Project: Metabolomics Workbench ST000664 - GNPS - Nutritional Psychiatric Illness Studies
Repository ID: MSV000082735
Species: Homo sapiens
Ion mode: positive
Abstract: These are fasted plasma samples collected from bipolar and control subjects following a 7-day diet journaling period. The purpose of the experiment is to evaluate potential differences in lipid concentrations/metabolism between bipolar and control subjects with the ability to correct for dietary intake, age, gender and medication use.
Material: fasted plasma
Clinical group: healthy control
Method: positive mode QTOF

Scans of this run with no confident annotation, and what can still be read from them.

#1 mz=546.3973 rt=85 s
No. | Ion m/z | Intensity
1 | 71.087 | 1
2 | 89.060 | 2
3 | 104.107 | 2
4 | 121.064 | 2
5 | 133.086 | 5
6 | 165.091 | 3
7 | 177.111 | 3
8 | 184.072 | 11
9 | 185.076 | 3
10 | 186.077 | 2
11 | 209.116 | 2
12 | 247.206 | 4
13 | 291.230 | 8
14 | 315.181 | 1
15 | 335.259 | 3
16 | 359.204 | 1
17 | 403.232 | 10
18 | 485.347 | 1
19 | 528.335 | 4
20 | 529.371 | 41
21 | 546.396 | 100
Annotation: Tentative formulas, best first: C29H56NO8+ (score 0.64, explains 81%). If right, neutral C29H52O8, [M+NH4]+. If C29H56NO8+: fragment formulas: 529.371 C29H53O8+, 403.232 C20H35O8+, 291.230 C19H31O2+, 247.206 C17H27O+, 209.116 C12H17O3+, 165.091 C10H13O2+. Neutral losses: NH3 to 529.371.

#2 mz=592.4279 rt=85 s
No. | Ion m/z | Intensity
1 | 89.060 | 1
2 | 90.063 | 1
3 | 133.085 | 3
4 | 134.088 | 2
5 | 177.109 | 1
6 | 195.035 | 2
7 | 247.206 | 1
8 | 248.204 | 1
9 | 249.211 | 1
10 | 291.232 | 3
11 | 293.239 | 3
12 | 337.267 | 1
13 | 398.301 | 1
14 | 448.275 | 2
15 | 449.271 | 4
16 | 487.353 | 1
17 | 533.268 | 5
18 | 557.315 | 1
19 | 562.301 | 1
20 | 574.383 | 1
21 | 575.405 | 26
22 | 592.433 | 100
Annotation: Neutral losses: NH3 to 575.405. Fragments with one fitting formula: 89.060 C4H9O2+.

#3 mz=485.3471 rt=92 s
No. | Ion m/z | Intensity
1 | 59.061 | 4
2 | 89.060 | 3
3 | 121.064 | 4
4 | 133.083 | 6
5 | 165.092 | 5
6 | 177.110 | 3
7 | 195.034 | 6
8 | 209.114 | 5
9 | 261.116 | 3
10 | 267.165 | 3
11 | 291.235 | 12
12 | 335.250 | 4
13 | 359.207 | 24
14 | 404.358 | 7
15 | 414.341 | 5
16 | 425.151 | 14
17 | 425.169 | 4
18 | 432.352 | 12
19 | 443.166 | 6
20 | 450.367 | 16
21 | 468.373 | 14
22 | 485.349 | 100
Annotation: Best ion formula, uncertain: C27H49O7+. Another ion of the same compound would help confirm this.
